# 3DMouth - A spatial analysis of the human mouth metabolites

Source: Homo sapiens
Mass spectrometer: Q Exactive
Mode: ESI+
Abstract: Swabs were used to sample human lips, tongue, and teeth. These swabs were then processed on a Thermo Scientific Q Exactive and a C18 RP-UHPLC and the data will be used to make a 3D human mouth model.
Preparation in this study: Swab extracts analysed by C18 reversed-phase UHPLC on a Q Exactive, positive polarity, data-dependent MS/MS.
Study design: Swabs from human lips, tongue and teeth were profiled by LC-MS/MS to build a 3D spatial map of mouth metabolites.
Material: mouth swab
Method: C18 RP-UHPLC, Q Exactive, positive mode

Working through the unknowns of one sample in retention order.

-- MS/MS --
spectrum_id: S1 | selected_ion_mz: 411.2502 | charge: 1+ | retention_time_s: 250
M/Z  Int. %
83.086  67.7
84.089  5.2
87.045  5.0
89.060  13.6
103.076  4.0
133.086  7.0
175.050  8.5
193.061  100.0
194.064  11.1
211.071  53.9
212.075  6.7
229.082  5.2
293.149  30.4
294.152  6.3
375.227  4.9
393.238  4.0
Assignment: Tentative formulas, best first: C21H35N2O6+ (score 0.66, explains 86%). Top candidate: [M+H]+ of C21H34N2O6. Under C21H35N2O6+: fragment formulas: 375.227 C21H31N2O4+, 293.149 C15H21N2O4+, 229.082 C9H13N2O5+, 211.071 C9H11N2O4+, 193.061 C9H9N2O3+, 175.050 C9H7N2O2+, 103.076 C5H11O2+, 87.045 C4H7O2+, 83.086 C6H11+.

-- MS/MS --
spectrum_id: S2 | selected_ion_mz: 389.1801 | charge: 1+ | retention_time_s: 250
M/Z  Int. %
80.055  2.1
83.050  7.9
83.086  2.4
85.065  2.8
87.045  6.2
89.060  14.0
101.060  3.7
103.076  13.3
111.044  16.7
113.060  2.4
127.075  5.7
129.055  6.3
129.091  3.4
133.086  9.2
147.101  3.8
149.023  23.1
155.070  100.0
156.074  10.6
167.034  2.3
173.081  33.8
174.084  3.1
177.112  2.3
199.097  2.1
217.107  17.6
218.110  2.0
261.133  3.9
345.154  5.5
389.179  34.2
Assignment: Best ion formula, uncertain: C18H29O9+. May be an in-source fragment.
Assigned peaks: 83.050 C5H7O+; 87.045 C4H7O2+; 89.060 C4H9O2+; 103.076 C5H11O2+; 111.044 C6H7O2+; 127.075 C7H11O2+; 129.055 C6H9O3+; 149.023 C8H5O3+; 173.081 C8H13O4+; 217.107 C10H17O5+; 345.154 C16H25O8+ loss of C2H4O; 389.179 C18H29O9+ precursor

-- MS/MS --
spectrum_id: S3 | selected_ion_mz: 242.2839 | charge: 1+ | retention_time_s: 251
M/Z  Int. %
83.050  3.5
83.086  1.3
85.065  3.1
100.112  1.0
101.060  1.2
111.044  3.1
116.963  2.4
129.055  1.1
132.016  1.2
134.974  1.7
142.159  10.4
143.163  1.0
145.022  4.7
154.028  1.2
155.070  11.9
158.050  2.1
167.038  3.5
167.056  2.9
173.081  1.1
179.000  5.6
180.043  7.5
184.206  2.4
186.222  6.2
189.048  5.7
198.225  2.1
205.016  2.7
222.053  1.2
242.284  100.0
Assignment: The ion is C16H36N+.

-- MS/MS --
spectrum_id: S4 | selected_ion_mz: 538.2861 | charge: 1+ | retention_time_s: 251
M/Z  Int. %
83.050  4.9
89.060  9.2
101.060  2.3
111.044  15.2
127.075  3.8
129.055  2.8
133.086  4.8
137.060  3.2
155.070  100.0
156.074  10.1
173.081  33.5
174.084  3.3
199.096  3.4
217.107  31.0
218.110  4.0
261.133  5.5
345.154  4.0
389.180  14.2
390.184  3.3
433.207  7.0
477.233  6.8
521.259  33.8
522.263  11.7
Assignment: C24H44NO12+; most likely C24H40O12 as [M+NH4]+. No structure assigned. Class: Carboxylic acids and derivatives.
Assigned peaks: 83.050 C5H7O+; 89.060 C4H9O2+; 111.044 C6H7O2+; 173.081 C8H13O4+; 217.107 C10H17O5+; 261.133 C12H21O6+; 389.180 C18H29O9+; 433.207 C20H33O10+; 477.233 C22H37O11+ loss of C2H7NO; 521.259 C24H41O12+ loss of NH3

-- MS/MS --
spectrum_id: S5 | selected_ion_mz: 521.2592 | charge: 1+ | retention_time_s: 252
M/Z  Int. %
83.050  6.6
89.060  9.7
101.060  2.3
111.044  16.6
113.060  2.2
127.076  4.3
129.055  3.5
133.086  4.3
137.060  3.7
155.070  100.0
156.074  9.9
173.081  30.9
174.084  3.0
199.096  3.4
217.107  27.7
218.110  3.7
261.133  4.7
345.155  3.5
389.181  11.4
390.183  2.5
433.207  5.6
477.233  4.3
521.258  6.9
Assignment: C24H41O12+; most likely C24H40O12 as [M+H]+. No structure assigned. Class: Carboxylic acids and derivatives.
Assigned peaks: 83.050 C5H7O+; 89.060 C4H9O2+; 111.044 C6H7O2+; 127.076 C7H11O2+; 173.081 C8H13O4+; 217.107 C10H17O5+; 261.133 C12H21O6+; 389.181 C18H29O9+; 433.207 C20H33O10+ loss of C4H8O2; 477.233 C22H37O11+ loss of C2H4O; 521.258 C24H41O12+ precursor

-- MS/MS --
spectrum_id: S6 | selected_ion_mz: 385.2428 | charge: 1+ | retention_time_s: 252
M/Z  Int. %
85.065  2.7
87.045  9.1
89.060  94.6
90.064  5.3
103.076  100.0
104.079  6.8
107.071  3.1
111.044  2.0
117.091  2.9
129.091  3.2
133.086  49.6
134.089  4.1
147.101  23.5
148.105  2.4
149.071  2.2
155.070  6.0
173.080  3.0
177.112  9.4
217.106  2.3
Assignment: Tentatively COCCOCCOCCOCCOCCOCCOCCOCCO (C17H36O9, [M+H]+). Class: Organooxygen compounds.
Chance of each structure for C17H36O9 [M+H]+: 53% COCCOCCOCCOCCOCCOCCOCCOCCO; 47% something else
Assigned peaks: 87.045 C4H7O2+; 89.060 C4H9O2+; 103.076 C5H11O2+; 147.101 C7H15O3+; 177.112 C8H17O4+

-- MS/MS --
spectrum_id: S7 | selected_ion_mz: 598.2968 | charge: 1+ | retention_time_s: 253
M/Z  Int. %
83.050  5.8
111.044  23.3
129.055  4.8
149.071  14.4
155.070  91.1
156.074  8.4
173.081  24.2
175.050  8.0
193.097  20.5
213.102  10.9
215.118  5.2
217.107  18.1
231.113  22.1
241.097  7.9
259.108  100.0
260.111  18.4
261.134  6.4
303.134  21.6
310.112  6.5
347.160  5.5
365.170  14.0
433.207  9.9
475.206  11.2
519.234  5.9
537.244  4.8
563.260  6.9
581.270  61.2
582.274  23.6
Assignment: Best ion formula, uncertain: C28H44N3O11+.
Assigned peaks: 83.050 C5H7O+; 111.044 C6H7O2+; 129.055 C6H9O3+; 149.071 C8H9N2O+; 173.081 C8H13O4+; 175.050 C9H7N2O2+; 193.097 C10H13N2O2+; 213.102 C13H13N2O+; 215.118 C13H15N2O+; 217.107 C10H17O5+; 231.113 C13H15N2O2+; 241.097 C14H13N2O2+; 259.108 C14H15N2O3+; 261.134 C12H21O6+; 303.134 C16H19N2O4+; 310.112 C11H20NO9+; 347.160 C18H23N2O5+; 365.170 C18H25N2O6+; 519.234 C26H35N2O9+ loss of C2H9NO2; 537.244 C26H37N2O10+ loss of C2H7NO; 563.260 C28H39N2O10+ loss of H2O + NH3; 581.270 C28H41N2O11+ loss of NH3

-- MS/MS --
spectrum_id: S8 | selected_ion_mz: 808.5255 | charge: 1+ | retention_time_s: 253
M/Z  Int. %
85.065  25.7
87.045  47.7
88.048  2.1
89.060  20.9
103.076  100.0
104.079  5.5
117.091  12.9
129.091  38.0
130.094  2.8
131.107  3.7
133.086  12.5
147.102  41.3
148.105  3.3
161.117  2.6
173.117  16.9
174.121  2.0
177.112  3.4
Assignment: Small ions: 89.060 C4H9O2+, 87.045 C4H7O2+. Possible markers: 89.060 (polyethylene glycol unit).

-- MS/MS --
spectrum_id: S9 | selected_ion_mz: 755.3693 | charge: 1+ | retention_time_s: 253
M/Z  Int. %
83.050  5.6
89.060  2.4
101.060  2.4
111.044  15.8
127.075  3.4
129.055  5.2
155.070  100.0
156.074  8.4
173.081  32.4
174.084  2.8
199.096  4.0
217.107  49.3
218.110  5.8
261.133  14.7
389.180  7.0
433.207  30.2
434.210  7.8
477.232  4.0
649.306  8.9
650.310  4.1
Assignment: C34H59O18+; most likely C34H58O18 as [M+H]+. No structure assigned.
Assigned peaks: 83.050 C5H7O+; 111.044 C6H7O2+; 129.055 C6H9O3+; 173.081 C8H13O4+; 199.096 C10H15O4+; 217.107 C10H17O5+; 261.133 C12H21O6+; 389.180 C18H29O9+; 433.207 C20H33O10+; 477.232 C22H37O11+; 649.306 C30H49O15+

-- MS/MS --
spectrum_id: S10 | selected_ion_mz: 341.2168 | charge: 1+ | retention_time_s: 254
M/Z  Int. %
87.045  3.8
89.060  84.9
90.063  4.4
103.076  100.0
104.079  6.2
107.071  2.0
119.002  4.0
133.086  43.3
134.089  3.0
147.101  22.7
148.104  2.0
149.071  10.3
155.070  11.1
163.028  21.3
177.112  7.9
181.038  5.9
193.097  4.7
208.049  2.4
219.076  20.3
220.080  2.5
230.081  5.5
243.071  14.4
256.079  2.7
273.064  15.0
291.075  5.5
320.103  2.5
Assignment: Tentatively COCCOCCOCCOCCOCCOCCOCCO or a related isomer (C15H32O8, [M+H]+). Class: Organooxygen compounds.
Chance of each structure for C15H32O8 [M+H]+: 47% COCCOCCOCCOCCOCCOCCOCCO; 53% something else
Assigned peaks: 89.060 C4H9O2+; 103.076 C5H11O2+; 147.101 C7H15O3+; 177.112 C8H17O4+

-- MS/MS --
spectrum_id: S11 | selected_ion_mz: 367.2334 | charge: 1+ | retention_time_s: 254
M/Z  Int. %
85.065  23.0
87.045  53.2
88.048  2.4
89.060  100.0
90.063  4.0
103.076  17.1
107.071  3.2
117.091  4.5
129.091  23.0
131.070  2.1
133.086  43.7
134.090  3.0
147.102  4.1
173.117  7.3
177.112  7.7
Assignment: C17H35O8+; most likely C17H34O8 as [M+H]+. No structure assigned. Class: Organooxygen compounds.
Chance of each structure for C17H34O8 [M+H]+: 20% C=CCOCCOCCOCCOCCOCCOCCOCCO; 10% C=C(C)OCCOCCOCCOCCOCCOCCOCCO; 70% something else
Assigned peaks: 85.065 C5H9O+; 87.045 C4H7O2+; 89.060 C4H9O2+; 103.076 C5H11O2+; 117.091 C6H13O2+; 129.091 C7H13O2+; 147.102 C7H15O3+; 173.117 C9H17O3+; 177.112 C8H17O4+

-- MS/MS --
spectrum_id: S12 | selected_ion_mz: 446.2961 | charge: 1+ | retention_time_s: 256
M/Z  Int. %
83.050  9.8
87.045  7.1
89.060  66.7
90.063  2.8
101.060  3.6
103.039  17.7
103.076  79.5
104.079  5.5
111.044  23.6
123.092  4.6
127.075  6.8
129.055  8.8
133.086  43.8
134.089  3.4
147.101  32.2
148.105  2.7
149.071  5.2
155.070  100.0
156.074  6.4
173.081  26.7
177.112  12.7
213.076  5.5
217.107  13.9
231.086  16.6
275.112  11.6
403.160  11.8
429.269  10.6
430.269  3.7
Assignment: Best ion formula, uncertain: C19H44NO10+.
Assigned peaks: 83.050 C5H7O+; 87.045 C4H7O2+; 89.060 C4H9O2+; 103.039 C4H7O3+; 103.076 C5H11O2+; 111.044 C6H7O2+; 127.075 C7H11O2+; 129.055 C6H9O3+; 147.101 C7H15O3+; 173.081 C8H13O4+; 177.112 C8H17O4+; 213.076 C10H13O5+; 217.107 C10H17O5+; 231.086 C10H15O6+; 429.269 C19H41O10+ loss of NH3

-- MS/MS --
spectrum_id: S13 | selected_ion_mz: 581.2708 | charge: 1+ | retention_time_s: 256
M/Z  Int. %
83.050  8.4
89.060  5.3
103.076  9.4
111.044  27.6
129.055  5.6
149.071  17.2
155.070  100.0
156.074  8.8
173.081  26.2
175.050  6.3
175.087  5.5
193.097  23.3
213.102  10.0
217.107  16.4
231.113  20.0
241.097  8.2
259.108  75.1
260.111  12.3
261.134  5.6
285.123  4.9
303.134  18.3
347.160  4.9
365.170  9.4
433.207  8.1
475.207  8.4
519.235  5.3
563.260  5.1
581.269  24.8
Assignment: Tentative formulas, best first: C28H41N2O11+ (score 0.26, explains 96%). Small ions: 89.060 C4H9O2+.

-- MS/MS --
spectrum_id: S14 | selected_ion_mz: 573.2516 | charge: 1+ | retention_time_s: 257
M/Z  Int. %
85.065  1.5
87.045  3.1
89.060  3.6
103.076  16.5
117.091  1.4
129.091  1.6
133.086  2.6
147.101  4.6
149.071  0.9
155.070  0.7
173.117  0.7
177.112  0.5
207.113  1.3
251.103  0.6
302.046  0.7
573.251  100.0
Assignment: C25H42NaO13+; most likely C25H42O13 as [M+Na]+. No structure assigned. Another ion of the same compound would help confirm this.
Assigned peaks: 85.065 C5H9O+; 87.045 C4H7O2+; 89.060 C4H9O2+; 103.076 C5H11O2+; 117.091 C6H13O2+; 129.091 C7H13O2+; 147.101 C7H15O3+; 173.117 C9H17O3+; 573.251 C25H42NaO13+ precursor

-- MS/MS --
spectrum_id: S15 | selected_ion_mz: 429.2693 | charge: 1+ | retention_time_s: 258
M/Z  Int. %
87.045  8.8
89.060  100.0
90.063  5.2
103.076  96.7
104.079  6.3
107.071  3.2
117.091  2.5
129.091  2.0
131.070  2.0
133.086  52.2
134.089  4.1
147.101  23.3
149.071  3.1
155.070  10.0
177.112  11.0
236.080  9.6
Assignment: Likely nonaethylene glycol monomethyl ether, COCCOCCOCCOCCOCCOCCOCCOCCOCCO (C19H40O10, [M+H]+). Class: Organooxygen compounds.
Chance of each structure for C19H40O10 [M+H]+: 76% nonaethylene glycol monomethyl ether, COCCOCCOCCOCCOCCOCCOCCOCCOCCO; 24% something else
Assigned peaks: 87.045 C4H7O2+; 89.060 C4H9O2+; 103.076 C5H11O2+; 147.101 C7H15O3+; 177.112 C8H17O4+

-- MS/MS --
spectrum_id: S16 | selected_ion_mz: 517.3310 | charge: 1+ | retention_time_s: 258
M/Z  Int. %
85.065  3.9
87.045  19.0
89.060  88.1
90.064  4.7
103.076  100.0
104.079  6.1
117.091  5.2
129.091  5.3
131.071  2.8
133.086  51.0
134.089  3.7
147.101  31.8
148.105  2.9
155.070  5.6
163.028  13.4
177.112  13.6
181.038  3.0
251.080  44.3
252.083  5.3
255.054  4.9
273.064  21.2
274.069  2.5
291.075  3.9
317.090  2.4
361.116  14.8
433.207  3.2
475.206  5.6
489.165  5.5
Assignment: Tentative formulas, best first: C26H49N2O6S+ (score 0.19, explains 84%). Small ions: 89.060 C4H9O2+, 87.045 C4H7O2+. Possible markers: 89.060 (polyethylene glycol unit).

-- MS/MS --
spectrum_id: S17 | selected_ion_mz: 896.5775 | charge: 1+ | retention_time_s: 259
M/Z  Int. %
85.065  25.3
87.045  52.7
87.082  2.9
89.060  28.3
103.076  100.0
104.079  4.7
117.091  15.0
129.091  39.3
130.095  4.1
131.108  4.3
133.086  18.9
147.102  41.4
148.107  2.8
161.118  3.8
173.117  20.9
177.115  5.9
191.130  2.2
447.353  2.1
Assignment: Small ions: 89.060 C4H9O2+, 87.045 C4H7O2+. Possible markers: 89.060 (polyethylene glycol unit).

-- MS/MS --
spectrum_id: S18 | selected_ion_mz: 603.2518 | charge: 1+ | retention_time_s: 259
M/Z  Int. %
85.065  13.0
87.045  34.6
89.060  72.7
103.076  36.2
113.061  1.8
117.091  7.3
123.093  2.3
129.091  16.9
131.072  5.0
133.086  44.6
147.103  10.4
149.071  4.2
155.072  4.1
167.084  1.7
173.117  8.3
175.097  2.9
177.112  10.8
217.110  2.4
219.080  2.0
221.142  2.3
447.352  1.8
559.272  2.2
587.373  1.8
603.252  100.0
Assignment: Small ions: 89.060 C4H9O2+, 87.045 C4H7O2+. Possible markers: 89.060 (polyethylene glycol unit).

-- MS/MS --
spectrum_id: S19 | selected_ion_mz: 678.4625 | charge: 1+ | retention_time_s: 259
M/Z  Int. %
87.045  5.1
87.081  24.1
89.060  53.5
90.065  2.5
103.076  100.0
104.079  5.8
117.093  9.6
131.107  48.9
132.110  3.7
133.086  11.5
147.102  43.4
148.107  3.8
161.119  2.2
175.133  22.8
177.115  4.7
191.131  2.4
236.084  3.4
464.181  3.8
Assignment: Best ion formula, uncertain: C31H68NO14+.
Assigned peaks: 87.045 C4H7O2+; 87.081 C5H11O+; 89.060 C4H9O2+; 103.076 C5H11O2+; 117.093 C6H13O2+; 131.107 C7H15O2+; 147.102 C7H15O3+; 175.133 C9H19O3+
